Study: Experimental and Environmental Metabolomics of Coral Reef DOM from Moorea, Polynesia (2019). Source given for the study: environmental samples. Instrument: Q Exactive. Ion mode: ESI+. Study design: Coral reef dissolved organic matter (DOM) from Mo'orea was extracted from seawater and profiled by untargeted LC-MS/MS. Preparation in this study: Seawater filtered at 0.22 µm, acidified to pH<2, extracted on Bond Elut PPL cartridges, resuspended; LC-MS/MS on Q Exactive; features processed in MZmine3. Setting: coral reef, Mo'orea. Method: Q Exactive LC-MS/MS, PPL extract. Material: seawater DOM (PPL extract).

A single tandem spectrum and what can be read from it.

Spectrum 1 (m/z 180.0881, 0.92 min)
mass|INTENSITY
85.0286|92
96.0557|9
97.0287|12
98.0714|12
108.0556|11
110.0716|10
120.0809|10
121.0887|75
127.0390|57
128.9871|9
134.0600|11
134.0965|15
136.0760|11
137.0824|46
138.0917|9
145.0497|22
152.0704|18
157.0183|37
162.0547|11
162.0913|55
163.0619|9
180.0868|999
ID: Neutral losses: HNCO to 137.0824. Fragments with one fitting formula: 152.0704 C8H10NO2+, 138.0917 C8H12NO+, 137.0824 C6H9N4+, 136.0760 C8H10NO+, 134.0965 C9H12N+, 120.0809 C8H10N+, 110.0716 C5H8N3+, 108.0556 C5H6N3+, 98.0714 C4H8N3+, 96.0557 C4H6N3+. No formula scored well. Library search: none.
